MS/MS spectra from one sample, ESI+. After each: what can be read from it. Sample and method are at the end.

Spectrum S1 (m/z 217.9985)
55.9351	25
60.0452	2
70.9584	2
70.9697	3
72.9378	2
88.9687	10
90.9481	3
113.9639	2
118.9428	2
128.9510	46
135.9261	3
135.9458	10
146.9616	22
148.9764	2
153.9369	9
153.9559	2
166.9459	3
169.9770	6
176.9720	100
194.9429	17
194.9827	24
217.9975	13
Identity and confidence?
Likely inorganic or metal-containing ion. Observed at 287 s.

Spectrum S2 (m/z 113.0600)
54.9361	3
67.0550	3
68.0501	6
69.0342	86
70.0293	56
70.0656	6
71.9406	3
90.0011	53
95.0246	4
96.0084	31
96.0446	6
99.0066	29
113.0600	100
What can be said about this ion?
Composition C6H9O2+; not identified further. Observed at 279 s.

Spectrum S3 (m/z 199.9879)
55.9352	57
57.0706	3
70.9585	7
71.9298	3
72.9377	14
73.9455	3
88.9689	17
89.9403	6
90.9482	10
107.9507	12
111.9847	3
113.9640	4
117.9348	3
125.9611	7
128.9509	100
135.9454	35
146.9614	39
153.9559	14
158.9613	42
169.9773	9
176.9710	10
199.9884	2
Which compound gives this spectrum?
Likely inorganic or metal-containing ion. Observed at 297 s.

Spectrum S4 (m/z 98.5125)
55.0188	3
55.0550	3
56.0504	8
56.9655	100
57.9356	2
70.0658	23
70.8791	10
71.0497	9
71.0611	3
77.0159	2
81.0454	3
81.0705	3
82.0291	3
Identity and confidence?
No formula scored well. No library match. Observed at 290 s.

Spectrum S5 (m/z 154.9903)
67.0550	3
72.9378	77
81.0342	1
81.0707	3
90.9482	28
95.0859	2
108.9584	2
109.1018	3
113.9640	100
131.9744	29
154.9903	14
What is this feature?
Likely inorganic or metal-containing ion. Observed at 293 s.

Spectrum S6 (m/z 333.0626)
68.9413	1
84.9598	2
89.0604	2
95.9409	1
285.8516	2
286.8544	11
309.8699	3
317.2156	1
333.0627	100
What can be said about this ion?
Likely inorganic or metal-containing ion. Observed at 295 s.

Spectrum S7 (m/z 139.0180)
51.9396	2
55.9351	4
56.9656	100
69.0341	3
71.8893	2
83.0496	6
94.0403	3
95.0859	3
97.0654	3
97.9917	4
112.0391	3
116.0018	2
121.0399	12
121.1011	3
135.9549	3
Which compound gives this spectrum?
Reads as calcium adduct ion (CaC4H7N2O+). Observed at 285 s.

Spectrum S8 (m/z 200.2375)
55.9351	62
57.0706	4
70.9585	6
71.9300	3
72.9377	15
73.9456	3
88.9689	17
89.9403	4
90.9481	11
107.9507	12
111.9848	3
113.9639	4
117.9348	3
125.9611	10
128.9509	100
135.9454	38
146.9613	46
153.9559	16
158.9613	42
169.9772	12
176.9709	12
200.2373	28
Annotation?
Ion formula probably C13H30N+. The call may need more than this one scan. Some main peaks are unassigned, so the spectrum may be mixed. Observed at 291 s.

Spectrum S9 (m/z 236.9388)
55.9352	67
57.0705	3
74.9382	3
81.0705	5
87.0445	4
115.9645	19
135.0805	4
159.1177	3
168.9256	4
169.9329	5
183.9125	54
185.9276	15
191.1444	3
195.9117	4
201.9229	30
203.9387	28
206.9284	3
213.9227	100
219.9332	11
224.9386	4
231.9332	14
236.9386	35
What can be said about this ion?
Likely inorganic or metal-containing ion. Observed at 290 s.

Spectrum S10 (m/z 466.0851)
68.0502	3	C4H6N+
92.0499	9	C6H6N+
93.0578	3
108.0447	30	C6H6NO+
110.0605	3	C6H8NO+
126.0662	4	C5H8N3O+
127.0504	4	C5H7N2O2+
140.0167	3	C6H6NOS+
140.0455	3	C5H6N3O2+
154.0611	27	C6H8N3O2+
155.0689	27	C6H9N3O2+•
156.0114	57	C6H6NO2S+
156.0769	37	C6H10N3O2+
157.0486	5
170.0271	3	C7H8NO2S+
183.0922	4
243.0875	14
245.1035	8
246.1111	4
310.0728	12
329.0257	3
466.0848	100	precursor
Annotation?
Tentatively COc1cc(NS(=O)(=O)c2ccc(NS(=O)(=O)c3ccc(N)cc3)cc2)nc(OC)n1 (C18H19N5O6S2, [M+H]+). Likely class: Benzene and substituted derivatives. Observed at 289 s.
Possible structures for C18H19N5O6S2 [M+H]+ (probability): COc1cc(NS(=O)(=O)c2ccc(NS(=O)(=O)c3ccc(N)cc3)cc2)nc(OC)n1: 65% | COc1ncnc(NS(=O)(=O)c2ccc(NS(=O)(=O)c3ccc(N)cc3)cc2)c1OC: 8% | none of these: 27%

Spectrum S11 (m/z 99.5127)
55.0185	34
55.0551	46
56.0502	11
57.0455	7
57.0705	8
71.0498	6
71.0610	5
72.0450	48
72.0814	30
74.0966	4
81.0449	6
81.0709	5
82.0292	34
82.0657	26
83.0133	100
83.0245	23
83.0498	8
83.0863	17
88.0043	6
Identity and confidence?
No formula scored well. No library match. Observed at 275 s.

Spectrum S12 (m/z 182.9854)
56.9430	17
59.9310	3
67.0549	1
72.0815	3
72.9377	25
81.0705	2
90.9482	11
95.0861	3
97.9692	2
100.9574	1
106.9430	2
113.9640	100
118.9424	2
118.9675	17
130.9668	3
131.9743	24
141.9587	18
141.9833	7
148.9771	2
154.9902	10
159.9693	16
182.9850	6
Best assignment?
Likely inorganic or metal-containing ion. Observed at 295 s.

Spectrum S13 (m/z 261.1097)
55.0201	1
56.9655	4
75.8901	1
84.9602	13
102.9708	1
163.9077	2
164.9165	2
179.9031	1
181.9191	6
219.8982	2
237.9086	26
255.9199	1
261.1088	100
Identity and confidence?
Likely inorganic or metal-containing ion. Observed at 296 s.

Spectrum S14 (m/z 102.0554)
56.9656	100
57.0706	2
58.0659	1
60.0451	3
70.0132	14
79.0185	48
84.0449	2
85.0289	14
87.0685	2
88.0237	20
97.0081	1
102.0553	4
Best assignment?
Ion formula probably C4H8NO2+. Some main peaks are unassigned, so the spectrum may be mixed. Observed at 279 s.

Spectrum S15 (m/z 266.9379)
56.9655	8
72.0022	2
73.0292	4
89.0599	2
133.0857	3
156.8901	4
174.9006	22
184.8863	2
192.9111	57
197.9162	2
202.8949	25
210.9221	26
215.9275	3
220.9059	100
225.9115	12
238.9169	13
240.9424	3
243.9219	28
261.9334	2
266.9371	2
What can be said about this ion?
Likely inorganic or metal-containing ion. Observed at 280 s.

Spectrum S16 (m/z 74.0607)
56.0502	36	C3H6N+
57.0343	15	C3H5O+
57.0707	2
70.0658	1
74.0606	100	precursor
Best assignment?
Ion formula probably C3H8NO+. Observed at 292 s.
Possible structures for C3H7NO [M+H]+ (probability): 2-aminoprop-2-en-1-ol, C=C(N)CO: 15% | N-Methylacetamide, CNC(C)=O: 11% | Propanamide, CCC(N)=O: 9% | 3-aminoprop-2-en-1-ol, NC=CCO: 8% | Aminoacetone, CC(=O)CN: 7% | none of these: 50%

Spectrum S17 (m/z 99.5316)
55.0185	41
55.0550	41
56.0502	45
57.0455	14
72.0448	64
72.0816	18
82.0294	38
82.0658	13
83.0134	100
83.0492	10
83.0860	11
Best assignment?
No formula scored well. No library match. Observed at 276 s.

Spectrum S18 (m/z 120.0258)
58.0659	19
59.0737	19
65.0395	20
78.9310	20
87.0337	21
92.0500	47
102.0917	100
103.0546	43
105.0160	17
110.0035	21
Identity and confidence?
No formula scored well. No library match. Observed at 286 s.

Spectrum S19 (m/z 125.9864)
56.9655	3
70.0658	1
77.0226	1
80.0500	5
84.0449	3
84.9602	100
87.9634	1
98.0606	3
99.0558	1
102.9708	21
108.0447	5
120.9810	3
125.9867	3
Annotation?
Reads as calcium adduct ion (CaC3H4NO2+). Observed at 281 s.

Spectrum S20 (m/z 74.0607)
52.7963	1
56.0502	41	C3H6N+
56.2731	1
57.0343	16	C3H5O+
57.2900	1
71.0128	2
71.0162	2
74.0607	100	precursor
What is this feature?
Ion formula probably C3H8NO+. Observed at 279 s.
Possible structures for C3H7NO [M+H]+ (probability): 2-aminoprop-2-en-1-ol, C=C(N)CO: 15% | N-Methylacetamide, CNC(C)=O: 11% | Propanamide, CCC(N)=O: 9% | 3-aminoprop-2-en-1-ol, NC=CCO: 8% | Aminoacetone, CC(=O)CN: 7% | none of these: 50%

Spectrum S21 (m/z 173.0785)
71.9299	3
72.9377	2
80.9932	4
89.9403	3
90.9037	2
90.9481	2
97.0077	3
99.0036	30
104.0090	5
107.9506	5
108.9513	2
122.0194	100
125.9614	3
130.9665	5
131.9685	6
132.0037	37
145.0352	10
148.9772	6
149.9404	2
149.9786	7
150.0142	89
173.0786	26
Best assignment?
Composition C6H14NaO4+; not identified further. Another ion of the same compound would help confirm this. Some main peaks are unassigned, so the spectrum may be mixed. Observed at 275 s.

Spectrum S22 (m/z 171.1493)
55.0550	17	C4H7+
69.0705	2
72.0450	86	C3H6NO+
72.9376	2
78.9976	9
83.0861	25	C6H11+
86.0968	2
88.9530	35
89.0714	82	C3H9N2O+
93.0702	2
97.0080	27
106.9632	3
107.9503	2
120.0238	13
128.9508	9
129.9519	10
130.0080	16
130.9664	8
147.9631	6
148.0183	19
148.9771	3
171.1492	100	precursor
Annotation?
Tentatively 3-Cyclohexyl-1,1-dimethylurea, CN(C)C(=O)NC1CCCCC1 (C9H18N2O, [M+H]+). Observed at 276 s.
Possible structures for C9H18N2O [M+H]+ (probability): 3-Cyclohexyl-1,1-dimethylurea, CN(C)C(=O)NC1CCCCC1: 54% | none of these: 46%

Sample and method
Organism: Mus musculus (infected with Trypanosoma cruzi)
Acquired on: Q Exactive
Method: polar C18, positive mode, Q Exactive
Material: blood plasma
Treatment: vehicle
Latitude and longitude as deposited: 35.19 N, 97.44 W
Health: acute Chagas disease
Extract: methanol (100%)
Study: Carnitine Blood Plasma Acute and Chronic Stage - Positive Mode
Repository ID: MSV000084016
